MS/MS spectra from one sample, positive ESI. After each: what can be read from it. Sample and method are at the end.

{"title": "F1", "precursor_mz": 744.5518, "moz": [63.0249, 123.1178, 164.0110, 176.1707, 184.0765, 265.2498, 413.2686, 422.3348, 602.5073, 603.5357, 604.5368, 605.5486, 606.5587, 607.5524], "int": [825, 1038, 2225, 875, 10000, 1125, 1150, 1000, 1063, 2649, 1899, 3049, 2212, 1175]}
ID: Main product ions: 605.5486 C39H73O4+, 603.5357 C39H71O4+, 184.0765 C12H10NO+, 164.0110 C4H7NO4P+. Tentative composition C41H79NO8P+. Likely class: Glycerophospholipids. Confidence 0.74. Elutes at 8.4 min.

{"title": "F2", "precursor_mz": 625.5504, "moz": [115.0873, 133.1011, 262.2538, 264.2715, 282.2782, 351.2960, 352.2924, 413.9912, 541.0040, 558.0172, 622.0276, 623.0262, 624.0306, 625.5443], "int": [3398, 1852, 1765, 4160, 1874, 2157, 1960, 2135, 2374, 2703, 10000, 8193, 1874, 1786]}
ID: Ion formula C37H73N2O5+; adduct and structure open. This scan alone may not settle the call. Some main peaks are unassigned, so the spectrum may be mixed. Elutes at 8.9 min.

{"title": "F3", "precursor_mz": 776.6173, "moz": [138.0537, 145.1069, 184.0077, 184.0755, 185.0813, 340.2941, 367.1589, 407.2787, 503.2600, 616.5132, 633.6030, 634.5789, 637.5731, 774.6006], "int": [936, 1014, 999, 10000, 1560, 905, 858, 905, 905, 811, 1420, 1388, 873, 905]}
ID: Fragments: 634.5789 C40H76NO4+, 407.2787 C24H39O5+, 184.0755 C12H10NO+, 138.0537 C7H8NO2+. Likely the lipid PC 35:0 (C43H86NO8P, [M+H]+). Confidence 0.74. Elutes at 9.0 min.

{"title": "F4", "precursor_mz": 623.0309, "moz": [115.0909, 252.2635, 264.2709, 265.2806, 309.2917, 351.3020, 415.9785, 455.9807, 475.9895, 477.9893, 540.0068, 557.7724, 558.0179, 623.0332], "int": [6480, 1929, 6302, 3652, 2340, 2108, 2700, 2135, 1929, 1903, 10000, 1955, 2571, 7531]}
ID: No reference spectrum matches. No confident formula. Elutes at 9.1 min.

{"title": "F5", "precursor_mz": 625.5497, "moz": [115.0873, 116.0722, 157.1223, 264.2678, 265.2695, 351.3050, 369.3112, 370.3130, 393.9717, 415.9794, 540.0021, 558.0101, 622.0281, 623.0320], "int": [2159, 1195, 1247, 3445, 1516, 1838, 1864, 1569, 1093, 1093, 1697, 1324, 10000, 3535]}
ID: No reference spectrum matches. No confident formula. Small ions: 115.0873 C5H11N2O+. Elutes at 9.4 min.

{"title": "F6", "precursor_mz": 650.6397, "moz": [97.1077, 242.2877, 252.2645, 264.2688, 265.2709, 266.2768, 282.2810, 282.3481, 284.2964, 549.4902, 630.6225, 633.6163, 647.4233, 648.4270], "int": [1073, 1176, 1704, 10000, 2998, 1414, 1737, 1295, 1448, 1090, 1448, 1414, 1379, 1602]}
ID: Ion formula C42H84NO3+; adduct and structure open. This scan alone may not settle the call. Elutes at 9.7 min.

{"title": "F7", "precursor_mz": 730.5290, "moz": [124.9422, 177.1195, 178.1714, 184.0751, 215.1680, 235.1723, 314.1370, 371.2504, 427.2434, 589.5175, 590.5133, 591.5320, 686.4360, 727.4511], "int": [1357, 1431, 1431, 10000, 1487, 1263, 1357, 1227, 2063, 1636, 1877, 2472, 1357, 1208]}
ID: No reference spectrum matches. Ranked ion formulas (unconfirmed): C40H76NO8S+ (69% of fragment height). Elutes at 10.7 min.

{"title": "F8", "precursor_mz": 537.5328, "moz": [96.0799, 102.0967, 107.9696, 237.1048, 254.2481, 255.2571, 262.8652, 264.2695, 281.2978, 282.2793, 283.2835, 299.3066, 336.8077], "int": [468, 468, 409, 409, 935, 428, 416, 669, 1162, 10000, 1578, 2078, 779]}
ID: Assigned ions: 299.3066 C18H39N2O+, 282.2793 C18H36NO+, 264.2695 C18H34N+, 254.2481 C16H32NO+, 96.0799 C6H10N+. Tentatively N-[2-(hexadecanoylamino)ethyl]hexadecanamide, CCCCCCCCCCCCCCCC(=O)NCCNC(=O)CCCCCCCCCCCCCCC or a related isomer (C34H68N2O2, [M+H]+). Likely class: Fatty Acyls. Confidence 0.61. Elutes at 10.9 min.
Ranked candidates for C34H68N2O2 [M+H]+: 0.61 N-[2-(hexadecanoylamino)ethyl]hexadecanamide, CCCCCCCCCCCCCCCC(=O)NCCNC(=O)CCCCCCCCCCCCCCC; 0.39 not listed

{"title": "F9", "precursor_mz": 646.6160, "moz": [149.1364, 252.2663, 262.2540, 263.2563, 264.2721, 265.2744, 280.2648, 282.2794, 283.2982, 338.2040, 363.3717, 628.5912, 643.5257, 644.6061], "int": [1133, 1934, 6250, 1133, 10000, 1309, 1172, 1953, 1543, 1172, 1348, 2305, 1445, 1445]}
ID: Main product ions: 283.2982 C19H39O+, 282.2794 C18H36NO+, 280.2648 C18H34NO+, 262.2540 C18H32N+. Tentative composition C42H80NO3+. Elutes at 11.0 min.

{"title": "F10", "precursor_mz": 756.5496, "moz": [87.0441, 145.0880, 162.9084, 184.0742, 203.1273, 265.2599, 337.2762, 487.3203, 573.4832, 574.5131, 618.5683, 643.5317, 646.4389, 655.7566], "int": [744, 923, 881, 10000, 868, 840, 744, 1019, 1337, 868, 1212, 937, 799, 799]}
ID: Fragment formulas: 643.5317 C41H71O5+, 487.3203 C26H48O6P+. Tentatively the lipid PC 34:3 (C42H78NO8P, [M+H]+). Confidence 0.57. Elutes at 11.1 min.

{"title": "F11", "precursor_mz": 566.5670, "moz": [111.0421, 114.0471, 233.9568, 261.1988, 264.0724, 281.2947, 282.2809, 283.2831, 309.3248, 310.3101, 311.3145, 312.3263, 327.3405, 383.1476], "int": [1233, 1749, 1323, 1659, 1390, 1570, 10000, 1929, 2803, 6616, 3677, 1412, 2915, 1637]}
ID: Tentative composition C36H73N2O2+. The selected precursor is its M+1 isotope peak. Elutes at 11.3 min.

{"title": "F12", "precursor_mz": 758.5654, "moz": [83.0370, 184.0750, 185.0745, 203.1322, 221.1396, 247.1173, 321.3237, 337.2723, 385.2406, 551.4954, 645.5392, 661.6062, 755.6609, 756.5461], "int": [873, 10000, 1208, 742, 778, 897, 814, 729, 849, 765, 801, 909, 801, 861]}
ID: Main product ions: 645.5392 C41H74O3P+, 337.2723 C21H37O3+, 184.0750 C12H10NO+. C42H81NO8P+; most likely C42H80NO8P as [M+H]+. No structure assigned. Confidence 0.81. Elutes at 11.3 min.

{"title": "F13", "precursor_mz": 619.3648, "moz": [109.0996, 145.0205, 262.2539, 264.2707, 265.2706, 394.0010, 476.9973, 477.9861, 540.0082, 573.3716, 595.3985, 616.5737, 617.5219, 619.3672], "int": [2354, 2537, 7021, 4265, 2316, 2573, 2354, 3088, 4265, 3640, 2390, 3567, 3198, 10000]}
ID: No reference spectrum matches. No confident formula. Elutes at 11.4 min.

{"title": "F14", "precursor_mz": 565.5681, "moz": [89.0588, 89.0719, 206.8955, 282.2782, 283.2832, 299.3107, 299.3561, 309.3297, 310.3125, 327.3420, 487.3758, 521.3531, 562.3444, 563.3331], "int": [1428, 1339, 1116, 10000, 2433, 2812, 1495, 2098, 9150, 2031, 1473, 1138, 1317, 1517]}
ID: Fragment formulas: 310.3125 C20H40NO+, 282.2782 C18H36NO+, 89.0719 C3H9N2O+. Tentative composition C36H73N2O2+. Some main peaks are unassigned, so the spectrum may be mixed. Elutes at 11.4 min.

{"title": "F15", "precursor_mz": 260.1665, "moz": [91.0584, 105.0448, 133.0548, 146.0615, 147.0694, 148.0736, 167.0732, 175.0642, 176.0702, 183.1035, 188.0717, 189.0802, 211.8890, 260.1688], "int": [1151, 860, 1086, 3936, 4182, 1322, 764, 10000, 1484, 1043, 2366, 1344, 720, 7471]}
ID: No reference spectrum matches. No confident formula. Elutes at 11.5 min.

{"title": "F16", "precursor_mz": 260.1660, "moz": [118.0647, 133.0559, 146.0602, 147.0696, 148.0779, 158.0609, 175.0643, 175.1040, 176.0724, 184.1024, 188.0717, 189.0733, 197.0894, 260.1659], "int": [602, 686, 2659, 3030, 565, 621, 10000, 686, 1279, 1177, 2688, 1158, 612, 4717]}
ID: C16H22NO2+; most likely C16H21NO2 as [M+H]+. No structure assigned. This scan alone may not settle the call. Confidence 0.91. Elutes at 12.6 min.
Ranked candidates for C16H21NO2 [M+H]+: 0.31 2-heptyl-3-hydroxy-4(1H)-Quinolone, CCCCCCCc1nc2ccccc2c(O)c1O; 0.69 not listed

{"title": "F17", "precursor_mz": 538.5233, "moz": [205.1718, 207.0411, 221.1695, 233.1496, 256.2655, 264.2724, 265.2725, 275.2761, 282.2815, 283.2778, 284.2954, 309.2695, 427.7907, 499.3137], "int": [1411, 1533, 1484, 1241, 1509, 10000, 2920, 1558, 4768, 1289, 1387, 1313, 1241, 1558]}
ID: Main product ions: 282.2815 C18H36NO+, 256.2655 C16H34NO+. Tentative composition C34H68NO3+. Some main peaks are unassigned, so the spectrum may be mixed. Elutes at 12.6 min.

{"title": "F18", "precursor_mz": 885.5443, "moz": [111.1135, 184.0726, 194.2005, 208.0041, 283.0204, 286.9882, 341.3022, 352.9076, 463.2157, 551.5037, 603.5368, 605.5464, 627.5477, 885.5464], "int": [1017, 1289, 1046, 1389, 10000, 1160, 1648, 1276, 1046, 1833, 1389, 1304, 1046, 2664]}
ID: Tentative composition C45H83NaO13P+. Confidence 0.57. Elutes at 13.2 min.

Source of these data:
Instrument: maXis
Sample metadata: run type: blank
Study: CF Strains ASM Media
